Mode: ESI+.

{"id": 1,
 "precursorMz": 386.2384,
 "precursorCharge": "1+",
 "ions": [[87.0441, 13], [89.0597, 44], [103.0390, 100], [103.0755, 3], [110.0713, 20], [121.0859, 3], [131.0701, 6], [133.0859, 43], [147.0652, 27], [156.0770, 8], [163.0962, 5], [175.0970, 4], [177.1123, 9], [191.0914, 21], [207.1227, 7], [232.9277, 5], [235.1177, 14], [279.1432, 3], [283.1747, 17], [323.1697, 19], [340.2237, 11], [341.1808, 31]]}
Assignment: Losses from the precursor: C2H7N to 341.1808. Low-mass fragments fit 131.0701 C6H11O3+, 110.0713 C5H8N3+, 103.0390 C4H7O3+, 89.0597 C4H9O2+, 87.0441 C4H7O2+. Often a marker: 110.0713 (histidine immonium), 89.0597 (polyethylene glycol unit); isomers are possible. Candidate ion formulas, none certain: C16H36NO9+ 0.29. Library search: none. It comes off at 131 s.

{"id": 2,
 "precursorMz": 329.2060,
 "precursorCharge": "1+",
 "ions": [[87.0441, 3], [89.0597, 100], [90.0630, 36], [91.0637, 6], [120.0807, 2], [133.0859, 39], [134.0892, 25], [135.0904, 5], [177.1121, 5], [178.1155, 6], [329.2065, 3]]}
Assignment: Low-mass fragments fit 89.0597 C4H9O2+. Often a marker: 89.0597 (polyethylene glycol unit); isomers are possible. No confident formula. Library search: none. It comes off at 133 s.

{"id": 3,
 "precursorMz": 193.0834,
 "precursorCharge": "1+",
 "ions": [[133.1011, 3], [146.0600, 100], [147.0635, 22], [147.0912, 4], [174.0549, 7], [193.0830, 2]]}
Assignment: Ion formula C9H14NaO3+; adduct and structure open. This ion alone may not settle the call. Much of the strong signal is not assigned to this ion. It comes off at 137 s.

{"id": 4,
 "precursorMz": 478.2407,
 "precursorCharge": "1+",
 "ions": [[81.0700, 6, "C6H9+"], [87.0442, 10, "C4H7O2+"], [89.0597, 100, "C4H9O2+"], [109.0051, 18, "C2H6O3P+"], [116.0704, 5, "C5H10NO2+"], [133.0860, 49], [135.0206, 53, "C4H8O3P+"], [153.0312, 9, "C4H10O4P+"], [177.1127, 14, "C8H17O4+"], [179.0465, 20, "C6H12O4P+"], [195.0475, 24], [199.1303, 10], [205.0915, 5], [223.0730, 6, "C8H16O5P+"], [227.0738, 22], [241.0830, 3], [273.0268, 3], [301.0726, 30], [302.0750, 8], [328.2043, 5, "C17H31NO3P+"], [461.2142, 39, "C18H38O11P+ loss of NH3"], [462.2174, 5]]}
Assignment: Ion formula probably C18H41NO11P+. This ion alone may not settle the call. Confidence 0.54. It comes off at 141 s.

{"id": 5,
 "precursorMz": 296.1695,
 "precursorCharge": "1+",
 "ions": [[59.0496, 6, "C3H7O+"], [87.0441, 36, "C4H7O2+"], [89.0597, 50, "C4H9O2+"], [103.0389, 100, "C4H7O3+"], [103.0752, 7, "C5H11O2+"], [131.0702, 28, "C6H11O3+"], [133.0858, 19], [147.0651, 13, "C6H11O4+"], [163.0964, 6, "C7H15O4+"], [165.1122, 4, "C7H17O4+"], [175.0964, 14, "C8H15O4+"], [177.1121, 12, "C8H17O4+"], [191.0913, 9, "C8H15O5+"], [251.1487, 12, "C11H23O6+ loss of CH3NO"], [269.1590, 6, "C11H25O7+ loss of HCN"], [279.1433, 24, "C12H23O7+ loss of NH3"], [296.1696, 11, "C12H26NO7+ (precursor)"]]}
Assignment: Tentatively 1,4,7,10,13,16-hexaoxacyclooctadecan-2-one, O=C1COCCOCCOCCOCCOCCO1 (C12H22O7, [M+NH4]+). Confidence 0.66. It comes off at 136 s.
Structure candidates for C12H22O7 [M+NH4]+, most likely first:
- 1,4,7,10,13,16-hexaoxacyclooctadecan-2-one, O=C1COCCOCCOCCOCCOCCO1 0.66
- not listed 0.34

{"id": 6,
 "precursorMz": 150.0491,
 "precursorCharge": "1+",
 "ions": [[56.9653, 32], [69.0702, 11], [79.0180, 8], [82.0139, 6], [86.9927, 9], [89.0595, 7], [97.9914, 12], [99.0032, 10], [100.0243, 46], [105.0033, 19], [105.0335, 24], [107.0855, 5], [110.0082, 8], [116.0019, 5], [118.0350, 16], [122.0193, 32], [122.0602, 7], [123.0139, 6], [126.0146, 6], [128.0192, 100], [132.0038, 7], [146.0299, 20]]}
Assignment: No confident formula. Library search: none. It comes off at 133 s.

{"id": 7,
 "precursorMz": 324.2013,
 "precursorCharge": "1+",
 "ions": [[70.0655, 4, "C4H8N+"], [84.0810, 4, "C5H10N+"], [87.0441, 11, "C4H7O2+"], [89.0598, 13, "C4H9O2+"], [90.0549, 3, "C3H8NO2+"], [103.0390, 26, "C4H7O3+"], [110.0713, 24], [131.0701, 4, "C6H11O3+"], [132.0767, 21], [133.0868, 5], [147.0651, 4, "C6H11O4+"], [164.1068, 4, "C10H14NO+"], [175.0965, 3, "C8H15O4+"], [180.1132, 19], [182.0927, 4], [186.0874, 5], [191.0917, 3, "C8H15O5+"], [192.1020, 10, "C11H14NO2+"], [208.1084, 13], [279.1433, 8, "C12H23O7+ loss of C2H7N"], [301.0515, 4], [324.2009, 100, "C14H30NO7+ (precursor)"]]}
Assignment: Ion formula probably C14H30NO7+. This ion alone may not settle the call. Confidence 0.53. It comes off at 136 s.

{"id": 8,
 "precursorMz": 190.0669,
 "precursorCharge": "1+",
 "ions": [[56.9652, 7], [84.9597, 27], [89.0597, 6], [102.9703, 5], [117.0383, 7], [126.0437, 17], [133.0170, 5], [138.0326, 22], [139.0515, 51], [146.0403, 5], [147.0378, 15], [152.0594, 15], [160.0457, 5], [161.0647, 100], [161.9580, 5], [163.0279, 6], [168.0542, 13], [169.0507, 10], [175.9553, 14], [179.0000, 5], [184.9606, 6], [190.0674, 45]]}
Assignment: Low-mass fragments fit 89.0597 C4H9O2+. No confident formula. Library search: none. It comes off at 132 s.

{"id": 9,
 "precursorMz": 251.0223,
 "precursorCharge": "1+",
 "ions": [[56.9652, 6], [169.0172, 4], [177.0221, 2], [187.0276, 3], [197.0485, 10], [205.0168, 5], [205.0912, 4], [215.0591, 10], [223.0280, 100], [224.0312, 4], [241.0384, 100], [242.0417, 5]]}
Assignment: Reads as metal adduct ion. Confidence 0.62. It comes off at 140 s.

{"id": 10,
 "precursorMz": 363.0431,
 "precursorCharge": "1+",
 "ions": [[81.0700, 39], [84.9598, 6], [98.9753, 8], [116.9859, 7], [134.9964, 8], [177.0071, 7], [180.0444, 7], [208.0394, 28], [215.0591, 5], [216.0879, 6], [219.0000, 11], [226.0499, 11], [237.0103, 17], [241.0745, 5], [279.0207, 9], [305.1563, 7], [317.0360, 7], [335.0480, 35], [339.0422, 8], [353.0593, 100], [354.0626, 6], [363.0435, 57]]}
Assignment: Losses from the precursor: CO to 335.0480. Low-mass fragments fit 81.0700 C6H9+. No confident formula. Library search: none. It comes off at 140 s.

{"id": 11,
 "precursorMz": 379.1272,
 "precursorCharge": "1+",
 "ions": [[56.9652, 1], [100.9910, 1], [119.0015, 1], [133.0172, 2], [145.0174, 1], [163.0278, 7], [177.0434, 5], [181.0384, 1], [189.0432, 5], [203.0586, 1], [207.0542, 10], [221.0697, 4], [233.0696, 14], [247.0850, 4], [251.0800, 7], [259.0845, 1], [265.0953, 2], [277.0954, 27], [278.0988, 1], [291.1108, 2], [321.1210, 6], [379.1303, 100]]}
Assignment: Reads as metal adduct ion. Confidence 0.53. It comes off at 135 s.

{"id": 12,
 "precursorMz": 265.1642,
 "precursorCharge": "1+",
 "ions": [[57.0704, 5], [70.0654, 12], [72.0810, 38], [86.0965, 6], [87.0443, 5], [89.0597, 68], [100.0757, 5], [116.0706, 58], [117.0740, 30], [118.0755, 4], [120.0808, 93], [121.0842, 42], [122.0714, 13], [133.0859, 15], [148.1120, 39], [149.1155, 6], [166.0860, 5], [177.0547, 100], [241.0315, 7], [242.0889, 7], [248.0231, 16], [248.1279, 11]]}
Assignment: Low-mass fragments fit 148.1120 C10H14N+, 122.0714 C6H8N3+, 120.0808 C8H10N+, 116.0706 C5H10NO2+, 100.0757 C5H10NO+, 89.0597 C4H9O2+, 87.0443 C4H7O2+, 86.0965 C5H12N+, 72.0810 C4H10N+, 70.0654 C4H8N+. Often a marker: 120.0808 (phenylalanine immonium), 89.0597 (polyethylene glycol unit); isomers are possible. No confident formula. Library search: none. It comes off at 136 s.

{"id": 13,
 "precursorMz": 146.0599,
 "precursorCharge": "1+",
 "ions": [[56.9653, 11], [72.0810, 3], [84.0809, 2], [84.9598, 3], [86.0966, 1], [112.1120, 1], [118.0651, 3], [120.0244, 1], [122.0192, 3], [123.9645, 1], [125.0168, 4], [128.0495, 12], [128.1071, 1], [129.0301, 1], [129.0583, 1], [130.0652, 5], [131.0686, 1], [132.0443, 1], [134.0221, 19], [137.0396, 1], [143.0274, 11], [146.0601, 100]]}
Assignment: Ion formula C9H8NO+; adduct and structure open. May be an in-source fragment. It comes off at 138 s.

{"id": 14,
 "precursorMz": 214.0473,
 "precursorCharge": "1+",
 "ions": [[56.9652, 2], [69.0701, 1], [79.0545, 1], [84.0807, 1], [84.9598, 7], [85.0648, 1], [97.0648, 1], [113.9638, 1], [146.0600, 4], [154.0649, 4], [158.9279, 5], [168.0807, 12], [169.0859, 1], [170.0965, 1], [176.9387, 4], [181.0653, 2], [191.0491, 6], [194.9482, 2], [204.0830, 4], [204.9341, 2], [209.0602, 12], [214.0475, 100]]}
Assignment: Ion formula probably C10H9NNaO3+. This ion alone may not settle the call. It comes off at 138 s.

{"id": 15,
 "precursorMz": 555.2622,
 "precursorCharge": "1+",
 "ions": [[89.0596, 1], [393.2095, 38, "C16H34NaO9+"], [394.2135, 3], [555.2625, 100, "C22H44NaO14+ (precursor)"]]}
Assignment: Likely formula C22H44O14 ([M+Na]+, ion C22H44NaO14+). Confidence 0.78. It comes off at 142 s.
Structure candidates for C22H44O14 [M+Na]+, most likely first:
- OCCOCCOCCOCCOCCOCCOCCOCCOC1OC(CO)C(O)C(O)C1O (in silico) 0.18
- not listed 0.82

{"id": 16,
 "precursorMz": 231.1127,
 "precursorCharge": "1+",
 "ions": [[72.0810, 62, "C4H10N+"], [74.0239, 5, "C2H4NO2+"], [84.9597, 4], [86.0965, 28], [105.0699, 4], [130.0651, 17, "C9H8N+ indolylmethyl (quinolinium)"], [132.1019, 3], [142.1227, 34], [143.1262, 5], [144.0808, 7, "C10H10N+ loss of C3H5NO2"], [146.0600, 14, "C9H8NO+ loss of C4H7NO"], [154.0652, 7, "C11H8N+ loss of C2H7NO2"], [158.0965, 100, "C11H12N+ loss of C2H3NO2"], [159.1009, 4], [159.1492, 5], [168.0808, 18, "C12H10N+ loss of CH5NO2"], [168.1383, 8], [186.1488, 9], [188.0705, 30, "C11H10NO2+ loss of C2H5N"], [213.1961, 11], [214.0862, 31, "C13H12NO2+ loss of NH3"], [231.1128, 16, "C13H15N2O2+ (precursor)"]]}
Assignment: [M+H]+ of C13H14N2O2, probably Tetrahydroharman-3-carboxylic acid, CC1NC(C(=O)O)Cc2c1[nH]c1ccccc21. Confidence 0.90. It comes off at 141 s.
Structure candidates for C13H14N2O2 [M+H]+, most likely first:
- Tetrahydroharman-3-carboxylic acid, CC1NC(C(=O)O)Cc2c1[nH]c1ccccc21 0.90
- not listed 0.10

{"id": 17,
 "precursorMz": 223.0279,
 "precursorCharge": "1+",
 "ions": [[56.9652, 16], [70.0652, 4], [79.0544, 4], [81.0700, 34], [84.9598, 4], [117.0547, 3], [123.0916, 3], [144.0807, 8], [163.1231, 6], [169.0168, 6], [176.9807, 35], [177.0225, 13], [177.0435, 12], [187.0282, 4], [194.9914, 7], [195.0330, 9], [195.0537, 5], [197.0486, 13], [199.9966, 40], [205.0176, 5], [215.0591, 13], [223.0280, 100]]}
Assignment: Losses from the precursor: H2O to 205.0176, CO to 195.0330, CH2O2 to 177.0225. Low-mass fragments fit 117.0547 C5H9O3+, 81.0700 C6H9+, 79.0544 C6H7+. No confident formula. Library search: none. It comes off at 141 s.

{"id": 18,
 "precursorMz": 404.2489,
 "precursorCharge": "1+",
 "ions": [[59.0496, 2], [69.0338, 2], [73.0286, 3], [73.0650, 3], [86.0965, 2], [87.0441, 100, "C4H7O2+"], [89.0597, 18, "C4H9O2+"], [95.0491, 3], [113.0597, 10, "C6H9O2+"], [117.0909, 3], [131.0703, 15, "C6H11O3+"], [133.0859, 13], [157.0861, 4, "C8H13O3+"], [175.0966, 11, "C8H15O4+"], [177.1116, 2], [219.1223, 3], [351.2007, 4, "C16H31O8+ loss of 2 H2O + NH3"], [353.0587, 4], [363.0428, 6], [371.0705, 4]]}
Assignment: Ion formula probably C16H38NO10+. This ion alone may not settle the call. Confidence 0.85. It comes off at 142 s.

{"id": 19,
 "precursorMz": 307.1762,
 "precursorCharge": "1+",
 "ions": [[70.0654, 100, "C4H8N+"], [87.0441, 2], [112.0869, 56, "C5H10N3+"], [177.0545, 6, "C10H9O3+"], [215.9791, 3], [307.1756, 30, "C15H23N4O3+ (precursor)"]]}
Assignment: Ion formula probably C15H23N4O3+. This ion alone may not settle the call. Confidence 0.57. It comes off at 129 s.

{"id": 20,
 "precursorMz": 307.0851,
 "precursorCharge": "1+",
 "ions": [[65.0389, 3, "C5H5+"], [93.0335, 5, "C6H5O+"], [95.0603, 1], [108.0443, 2, "C6H6NO+"], [120.0443, 7, "C7H6NO+ (*c1ccc(NC=O)cc1)"], [122.0601, 1], [122.0712, 3, "C6H8N3+ (*Nc1nc(C)cc(C)n1)"], [123.0790, 11, "C6H9N3+•"], [124.0869, 33, "C6H10N3+ (*Nc1nc(C)cc(C)n1)"], [125.0903, 1], [136.0392, 10, "C7H6NO2+"], [138.0549, 4, "C7H8NO2+"], [148.0504, 10, "C7H6N3O+"], [184.0062, 23, "C7H6NO3S+ (*S(=O)(=O)c1ccc(NC=O)cc1)"], [185.0096, 1], [186.0328, 1], [204.0437, 38, "C6H10N3O3S+"], [205.0470, 1], [213.1132, 1], [241.1082, 14, "C13H13N4O+ loss of H2O2S"], [242.1114, 1], [307.0852, 100, "C13H15N4O3S+ (precursor)"]]}
Assignment: [M+H]+ of C13H14N4O3S, probably Cc1cc(C)nc(NS(=O)(=O)c2ccc(NC=O)cc2)n1. Confidence 0.73. It comes off at 143 s.
Structure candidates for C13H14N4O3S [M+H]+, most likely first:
- Cc1cc(C)nc(NS(=O)(=O)c2ccc(NC=O)cc2)n1 0.73
- not listed 0.27

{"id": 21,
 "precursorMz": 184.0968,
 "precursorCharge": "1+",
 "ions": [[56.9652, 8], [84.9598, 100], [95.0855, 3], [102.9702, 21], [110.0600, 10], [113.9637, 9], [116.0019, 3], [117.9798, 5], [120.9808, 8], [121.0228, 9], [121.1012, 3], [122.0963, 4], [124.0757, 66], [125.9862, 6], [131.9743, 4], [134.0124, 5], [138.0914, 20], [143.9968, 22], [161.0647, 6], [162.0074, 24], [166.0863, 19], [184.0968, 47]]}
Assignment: Ion formula C9H14NO3+; adduct and structure open. This scan alone may not settle the call. Much of the strong signal is not assigned to this ion. It comes off at 143 s.

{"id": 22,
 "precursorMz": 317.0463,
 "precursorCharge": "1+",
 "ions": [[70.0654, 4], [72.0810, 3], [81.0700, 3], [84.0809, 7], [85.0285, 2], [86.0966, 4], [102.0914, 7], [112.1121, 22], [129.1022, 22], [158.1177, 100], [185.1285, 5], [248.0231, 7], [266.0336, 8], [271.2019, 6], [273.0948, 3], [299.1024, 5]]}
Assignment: Low-mass fragments fit 112.1121 C7H14N+, 102.0914 C5H12NO+, 84.0809 C5H10N+. No confident formula. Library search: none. It comes off at 140 s.

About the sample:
Organism or sample type: Homo sapiens
Instrument: Q Exactive
Study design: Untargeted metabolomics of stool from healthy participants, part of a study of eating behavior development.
Sample: material: stool; method: C18 RP-UHPLC, Q Exactive, positive mode; clinical group: healthy; extract: ethanol-water (9:1)
Title: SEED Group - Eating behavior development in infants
Keywords: Metabolomics
MassIVE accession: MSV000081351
